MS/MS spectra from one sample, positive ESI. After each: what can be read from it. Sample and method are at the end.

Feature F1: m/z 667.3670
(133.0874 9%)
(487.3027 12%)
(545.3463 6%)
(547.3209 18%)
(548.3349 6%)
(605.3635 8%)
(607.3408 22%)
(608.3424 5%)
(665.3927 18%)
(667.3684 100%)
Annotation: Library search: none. Formula: undetermined. Mass differences fit C6H12O6 to 487.3027. tR 6.7 min.

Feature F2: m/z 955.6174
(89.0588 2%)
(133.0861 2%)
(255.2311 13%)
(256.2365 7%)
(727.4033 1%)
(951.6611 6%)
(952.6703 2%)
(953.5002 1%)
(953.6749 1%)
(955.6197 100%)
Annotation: Tentatively CCCCCCCCCCCCCC(=O)OCCOCCOCCOCCOCCOCCOCCOCCOCCOCCOCCOCCOCCOCCOCCOCCO or a related isomer (C46H92O18, [M+Na]+). Likely class: Fatty Acyls. This ion alone may not settle the call. tR 6.7 min.
Assigned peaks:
89.0588 C4H9O2+
255.2311 C16H31O2+
955.6197 precursor

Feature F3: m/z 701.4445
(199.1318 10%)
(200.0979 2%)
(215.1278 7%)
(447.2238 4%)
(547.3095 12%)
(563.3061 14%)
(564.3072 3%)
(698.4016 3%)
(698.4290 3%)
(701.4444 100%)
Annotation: Best ion formula, uncertain: C35H66NaO12+. This ion alone may not settle the call. tR 7.0 min.
Assigned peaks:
199.1318 C11H19O3+
215.1278 C11H19O4+
447.2238 C21H35O10+
701.4444 precursor

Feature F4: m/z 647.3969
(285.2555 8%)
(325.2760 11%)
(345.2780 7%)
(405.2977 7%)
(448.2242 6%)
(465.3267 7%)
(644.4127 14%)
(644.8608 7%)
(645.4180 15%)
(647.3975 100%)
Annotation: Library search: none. Formula: undetermined. tR 6.7 min.

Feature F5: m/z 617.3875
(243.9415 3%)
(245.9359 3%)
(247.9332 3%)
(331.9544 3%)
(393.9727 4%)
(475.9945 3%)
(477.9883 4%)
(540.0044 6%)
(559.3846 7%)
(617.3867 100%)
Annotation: Best ion formula, uncertain: C30H58NaO11+. A better scan would help confirm this. tR 6.9 min.

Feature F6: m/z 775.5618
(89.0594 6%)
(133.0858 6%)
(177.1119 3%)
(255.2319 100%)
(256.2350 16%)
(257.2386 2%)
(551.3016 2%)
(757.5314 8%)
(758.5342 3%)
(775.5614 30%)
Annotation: Best ion formula, uncertain: C39H81O14+. What was isolated is the M+2 isotope of that ion. tR 6.8 min.

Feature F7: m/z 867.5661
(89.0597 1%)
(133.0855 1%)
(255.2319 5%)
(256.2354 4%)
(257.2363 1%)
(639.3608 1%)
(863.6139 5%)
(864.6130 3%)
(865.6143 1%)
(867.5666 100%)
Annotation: Best ion formula, uncertain: C42H84NaO16+. This ion alone may not settle the call. tR 6.8 min.

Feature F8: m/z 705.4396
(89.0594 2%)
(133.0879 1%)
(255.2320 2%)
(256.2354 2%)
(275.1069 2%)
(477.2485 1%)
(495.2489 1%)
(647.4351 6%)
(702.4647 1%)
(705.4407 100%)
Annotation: C34H66NaO13+; most likely C34H66O13 as [M+Na]+. No structure assigned. A better scan would help confirm this. tR 6.8 min.
Assigned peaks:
89.0594 C4H9O2+
255.2320 C16H31O2+
275.1069 C19H15O2+
705.4407 precursor
Structure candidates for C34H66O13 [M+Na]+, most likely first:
CCCCCCCCCCCCCC(=O)OCCOCCOCCOCCOCCOCCOCCOCCOCCOCC(=O)O (in silico) (0.17)
not listed (0.83)

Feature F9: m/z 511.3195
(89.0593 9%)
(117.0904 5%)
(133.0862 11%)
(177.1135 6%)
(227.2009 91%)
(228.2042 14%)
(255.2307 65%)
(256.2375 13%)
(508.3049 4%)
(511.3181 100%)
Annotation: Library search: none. Formula: undetermined. Low-mass fragments fit 89.0593 C4H9O2+. tR 6.7 min.

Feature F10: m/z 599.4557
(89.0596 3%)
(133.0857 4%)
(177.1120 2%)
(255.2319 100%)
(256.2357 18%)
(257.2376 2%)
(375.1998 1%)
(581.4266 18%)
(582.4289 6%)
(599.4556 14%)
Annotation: Best ion formula, uncertain: C31H65O10+. What was isolated is the M+2 isotope of that ion. tR 6.9 min.

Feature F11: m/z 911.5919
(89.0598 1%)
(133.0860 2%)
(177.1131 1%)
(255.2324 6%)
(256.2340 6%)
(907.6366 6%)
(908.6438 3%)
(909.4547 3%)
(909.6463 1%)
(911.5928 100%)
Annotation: Best ion formula, uncertain: C44H88NaO17+. tR 6.7 min.

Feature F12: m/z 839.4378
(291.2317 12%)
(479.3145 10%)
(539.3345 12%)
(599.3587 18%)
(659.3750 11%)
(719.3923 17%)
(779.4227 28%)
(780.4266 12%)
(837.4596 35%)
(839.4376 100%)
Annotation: Best ion formula, uncertain: C41H68NaO16+. A better scan would help confirm this. tR 6.7 min.
Assigned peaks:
291.2317 C19H31O2+
479.3145 C29H44NaO4+
539.3345 C31H48NaO6+
599.3587 C33H52NaO8+
659.3750 C35H56NaO10+ (loss of C6H12O6)
839.4376 precursor

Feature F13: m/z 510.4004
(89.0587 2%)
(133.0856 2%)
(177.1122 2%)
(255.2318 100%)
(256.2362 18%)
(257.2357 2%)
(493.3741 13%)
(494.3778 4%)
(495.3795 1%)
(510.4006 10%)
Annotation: Tentatively CCCCCCCCCCCCCC(=O)OCCOCCOCCOCCOCCOCCO or a related isomer (C26H52O8, [M+NH4]+). tR 6.9 min.
Assigned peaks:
255.2318 C16H31O2+
493.3741 C26H53O8+ (loss of NH3)
510.4006 precursor
Structure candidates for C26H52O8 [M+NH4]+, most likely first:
CCCCCCCCCCCCCC(=O)OCCOCCOCCOCCOCCOCCO (0.60)
not listed (0.40)

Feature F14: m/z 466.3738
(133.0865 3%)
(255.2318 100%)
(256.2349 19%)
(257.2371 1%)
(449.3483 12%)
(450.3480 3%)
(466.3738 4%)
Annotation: Tentatively CCCCCCCCCCCCCC(=O)OCCOCCOCCOCCOCCO or a related isomer (C24H48O7, [M+NH4]+). Likely class: Fatty Acyls. tR 6.9 min.
Assigned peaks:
255.2318 C16H31O2+
449.3483 C24H49O7+ (loss of NH3)
466.3738 precursor
Structure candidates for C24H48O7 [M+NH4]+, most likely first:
CCCCCCCCCCCCCC(=O)OCCOCCOCCOCCOCCO (0.67)
not listed (0.33)

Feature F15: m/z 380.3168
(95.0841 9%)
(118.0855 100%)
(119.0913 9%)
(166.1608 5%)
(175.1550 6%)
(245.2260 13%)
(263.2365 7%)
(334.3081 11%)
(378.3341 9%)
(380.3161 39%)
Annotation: Tentatively the lipid FA 18:2 amide of valine (C23H41NO3, [M+H]+). A better scan would help confirm this. tR 7.0 min.
Assigned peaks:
118.0855 C5H12NO2+
245.2260 C18H29+ (loss of C5H13NO3)
263.2365 C18H31O+ (loss of C5H11NO2)
380.3161 precursor

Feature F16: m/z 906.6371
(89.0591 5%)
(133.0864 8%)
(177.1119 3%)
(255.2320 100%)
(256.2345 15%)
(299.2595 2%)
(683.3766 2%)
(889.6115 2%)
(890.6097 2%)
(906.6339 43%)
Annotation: [M+NH4]+ of C44H88O17; probably CCCCCCCCCCCCCC(=O)OCCOCCOCCOCCOCCOCCOCCOCCOCCOCCOCCOCCOCCOCCOCCO or a near isomer. Likely class: Fatty Acyls. tR 6.7 min.
Assigned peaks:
89.0591 C4H9O2+
255.2320 C16H31O2+
906.6339 precursor
Structure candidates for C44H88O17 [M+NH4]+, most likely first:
CCCCCCCCCCCCCC(=O)OCCOCCOCCOCCOCCOCCOCCOCCOCCOCCOCCOCCOCCOCCOCCO (0.78)
not listed (0.22)

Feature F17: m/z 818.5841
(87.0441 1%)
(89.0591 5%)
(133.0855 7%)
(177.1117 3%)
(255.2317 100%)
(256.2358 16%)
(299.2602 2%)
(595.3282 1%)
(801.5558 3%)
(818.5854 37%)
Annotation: [M+NH4]+ of C40H80O15; probably CCCCCCCCCCCCCC(=O)OCCOCCOCCOCCOCCOCCOCCOCCOCCOCCOCCOCCOCCO or a near isomer. Likely class: Fatty Acyls. tR 6.8 min.
Assigned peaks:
89.0591 C4H9O2+
255.2317 C16H31O2+
818.5854 precursor
Structure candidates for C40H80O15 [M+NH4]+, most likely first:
CCCCCCCCCCCCCC(=O)OCCOCCOCCOCCOCCOCCOCCOCCOCCOCCOCCOCCOCCO (0.78)
not listed (0.22)

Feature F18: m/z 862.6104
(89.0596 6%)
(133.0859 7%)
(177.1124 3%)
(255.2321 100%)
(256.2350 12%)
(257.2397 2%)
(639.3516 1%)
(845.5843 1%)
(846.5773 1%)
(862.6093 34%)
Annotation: [M+NH4]+ of C42H84O16; probably CCCCCCCCCCCCCC(=O)OCCOCCOCCOCCOCCOCCOCCOCCOCCOCCOCCOCCOCCOCCO or a near isomer. tR 6.7 min.
Assigned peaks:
89.0596 C4H9O2+
255.2321 C16H31O2+
862.6093 precursor
Structure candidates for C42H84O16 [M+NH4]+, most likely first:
CCCCCCCCCCCCCC(=O)OCCOCCOCCOCCOCCOCCOCCOCCOCCOCCOCCOCCOCCOCCO (0.78)
not listed (0.22)

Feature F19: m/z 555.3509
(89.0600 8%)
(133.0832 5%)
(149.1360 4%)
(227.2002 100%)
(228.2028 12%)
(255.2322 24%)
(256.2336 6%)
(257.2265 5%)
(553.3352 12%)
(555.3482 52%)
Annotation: Best ion formula, uncertain: C26H47N6O7+. This spectrum alone may not be enough to confirm it. tR 6.7 min.
Assigned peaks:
227.2002 C14H27O2+
255.2322 C16H31O2+
257.2265 C19H29+
555.3482 precursor

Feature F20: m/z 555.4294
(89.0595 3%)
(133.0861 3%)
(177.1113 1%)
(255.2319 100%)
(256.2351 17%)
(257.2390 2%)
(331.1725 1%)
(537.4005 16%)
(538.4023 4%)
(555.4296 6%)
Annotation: Best ion formula, uncertain: C29H61O9+. What was isolated is the M+2 isotope of that ion. tR 6.9 min.

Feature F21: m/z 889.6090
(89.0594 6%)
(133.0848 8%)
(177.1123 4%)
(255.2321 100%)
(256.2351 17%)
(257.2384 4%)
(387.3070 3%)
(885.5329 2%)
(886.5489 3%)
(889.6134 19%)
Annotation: Tentatively CCCCCCCCCCCCCC(=O)OCCOCCOCCOCCOCCOCCOCCOCCOCCOCCOCCOCCOCCOCCOCCO or a related isomer (C44H88O17, [M+H]+). tR 6.7 min.
Assigned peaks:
89.0594 C4H9O2+
255.2321 C16H31O2+
889.6134 precursor
Structure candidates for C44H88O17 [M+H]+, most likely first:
CCCCCCCCCCCCCC(=O)OCCOCCOCCOCCOCCOCCOCCOCCOCCOCCOCCOCCOCCOCCOCCO (0.65)
not listed (0.35)

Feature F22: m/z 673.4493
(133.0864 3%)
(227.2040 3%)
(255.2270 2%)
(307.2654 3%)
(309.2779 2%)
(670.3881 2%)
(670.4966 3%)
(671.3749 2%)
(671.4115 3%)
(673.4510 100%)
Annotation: Best ion formula, uncertain: C36H65O11+. A better scan would help confirm this. tR 6.7 min.

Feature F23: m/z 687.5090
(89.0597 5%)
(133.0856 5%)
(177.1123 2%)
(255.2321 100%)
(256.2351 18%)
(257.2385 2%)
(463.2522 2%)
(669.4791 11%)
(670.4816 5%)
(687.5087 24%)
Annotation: Best ion formula, uncertain: C35H73O12+. What was isolated is the M+2 isotope of that ion. tR 6.8 min.

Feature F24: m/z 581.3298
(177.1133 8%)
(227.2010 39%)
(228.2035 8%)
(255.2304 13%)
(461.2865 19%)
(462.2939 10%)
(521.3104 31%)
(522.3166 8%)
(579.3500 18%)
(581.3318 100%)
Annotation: Best ion formula, uncertain: C31H49O10+. A better scan would help confirm this. tR 6.7 min.
Assigned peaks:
227.2010 C14H27O2+
255.2304 C16H31O2+
521.3104 C29H45O8+ (loss of C2H4O2)
581.3318 precursor

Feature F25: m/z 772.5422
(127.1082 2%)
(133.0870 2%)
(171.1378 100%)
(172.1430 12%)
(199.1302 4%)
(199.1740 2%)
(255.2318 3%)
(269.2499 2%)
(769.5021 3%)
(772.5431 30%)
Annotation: Tentatively CCCCCCCC(=O)OCCOCCOCCOCCOCCOCCOCCOCCOCCOCCOCCOC(=O)CCCCCCC or a related isomer (C38H74O14, [M+NH4]+). A better scan would help confirm this. tR 7.0 min.
Assigned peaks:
171.1378 C10H19O2+
772.5431 precursor
Structure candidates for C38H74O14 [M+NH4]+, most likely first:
CCCCCCCC(=O)OCCOCCOCCOCCOCCOCCOCCOCCOCCOCCOCCOC(=O)CCCCCCC (0.23)
CCCCCCCCCC(=O)OCCOCCOCCOCCOCCOCCOCCOCCOCCOCCOCCOC(=O)CCCCC (0.19)
CCCCCCCC(=O)OCCOCCOCCOCCOCCOCCOCCOCCOCCOCCOCCOC(=O)C(CC)CCCC (0.11)
CCCCC(CC)C(=O)OCCOCCOCCOCCOCCOCCOCCOCCOCCOCCOCCOC(=O)C(CC)CCCC (0.04)
not listed (0.43)

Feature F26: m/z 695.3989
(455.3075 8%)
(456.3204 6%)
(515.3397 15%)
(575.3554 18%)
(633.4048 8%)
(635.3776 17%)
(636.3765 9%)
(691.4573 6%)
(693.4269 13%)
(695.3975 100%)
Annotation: Best ion formula, uncertain: C35H60NaO12+. A better scan would help confirm this. tR 7.0 min.

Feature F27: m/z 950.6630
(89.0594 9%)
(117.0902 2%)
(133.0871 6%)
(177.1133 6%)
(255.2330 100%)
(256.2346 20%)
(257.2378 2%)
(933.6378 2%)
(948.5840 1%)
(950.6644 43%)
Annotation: [M+NH4]+ of C46H92O18; probably CCCCCCCCCCCCCC(=O)OCCOCCOCCOCCOCCOCCOCCOCCOCCOCCOCCOCCOCCOCCOCCOCCO or a near isomer. Likely class: Fatty Acyls. tR 6.7 min.
Assigned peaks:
89.0594 C4H9O2+
255.2330 C16H31O2+
950.6644 precursor
Structure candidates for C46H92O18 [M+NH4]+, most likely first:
CCCCCCCCCCCCCC(=O)OCCOCCOCCOCCOCCOCCOCCOCCOCCOCCOCCOCCOCCOCCOCCOCCO (0.73)
not listed (0.27)

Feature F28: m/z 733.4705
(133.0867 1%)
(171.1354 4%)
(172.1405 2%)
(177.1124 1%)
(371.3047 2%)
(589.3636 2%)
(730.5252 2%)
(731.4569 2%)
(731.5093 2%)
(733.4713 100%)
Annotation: Best ion formula, uncertain: C36H70NaO13+. A better scan would help confirm this. tR 7.0 min.

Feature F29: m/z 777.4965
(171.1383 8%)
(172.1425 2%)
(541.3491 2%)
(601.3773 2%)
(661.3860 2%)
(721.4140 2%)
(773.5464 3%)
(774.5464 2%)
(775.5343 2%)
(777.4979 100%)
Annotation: Best ion formula, uncertain: C38H74NaO14+. A better scan would help confirm this. tR 7.0 min.

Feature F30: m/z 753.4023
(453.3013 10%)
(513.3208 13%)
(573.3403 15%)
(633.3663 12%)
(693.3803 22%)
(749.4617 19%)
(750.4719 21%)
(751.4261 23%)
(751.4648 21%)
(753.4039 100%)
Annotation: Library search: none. Formula: undetermined. Mass differences fit C2H4O2 to 693.3803, C6H12O6 to 573.3403. tR 6.7 min.

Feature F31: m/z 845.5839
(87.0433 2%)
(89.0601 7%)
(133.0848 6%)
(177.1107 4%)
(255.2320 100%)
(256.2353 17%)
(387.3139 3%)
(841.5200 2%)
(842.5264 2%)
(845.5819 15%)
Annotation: Tentatively CCCCCCCCCCCCCC(=O)OCCOCCOCCOCCOCCOCCOCCOCCOCCOCCOCCOCCOCCOCCO or a related isomer (C42H84O16, [M+H]+). tR 6.8 min.
Assigned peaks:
89.0601 C4H9O2+
255.2320 C16H31O2+
845.5819 precursor
Structure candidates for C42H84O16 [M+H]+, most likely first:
CCCCCCCCCCCCCC(=O)OCCOCCOCCOCCOCCOCCOCCOCCOCCOCCOCCOCCOCCOCCO (0.62)
not listed (0.38)

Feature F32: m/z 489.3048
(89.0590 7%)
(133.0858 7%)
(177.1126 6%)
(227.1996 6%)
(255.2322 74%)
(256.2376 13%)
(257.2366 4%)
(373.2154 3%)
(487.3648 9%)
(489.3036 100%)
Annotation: Best ion formula, uncertain: C25H45O9+. This spectrum alone may not be enough to confirm it. tR 6.7 min.
Assigned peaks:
89.0590 C4H9O2+
227.1996 C14H27O2+
255.2322 C16H31O2+
489.3036 precursor

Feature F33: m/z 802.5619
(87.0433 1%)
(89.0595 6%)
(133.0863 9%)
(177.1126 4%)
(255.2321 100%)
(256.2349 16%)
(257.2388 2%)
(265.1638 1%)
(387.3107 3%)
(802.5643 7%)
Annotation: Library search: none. Formula: undetermined. Low-mass fragments fit 89.0595 C4H9O2+. tR 6.8 min.

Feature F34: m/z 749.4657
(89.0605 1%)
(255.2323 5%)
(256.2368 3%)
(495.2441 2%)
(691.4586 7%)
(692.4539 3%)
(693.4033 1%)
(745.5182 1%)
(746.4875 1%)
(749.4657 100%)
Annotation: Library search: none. Formula: undetermined. Mass differences fit C4H8 to 693.4033. Low-mass fragments fit 89.0605 C4H9O2+. tR 6.8 min.

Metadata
Organism: Homo sapiens
MS platform: maXis impact HD
Material: stool (fecal swab)
Extract: 90% ethanol-water
Method: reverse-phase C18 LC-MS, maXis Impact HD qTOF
Title: American Gut Phase 1 - Metabolomics
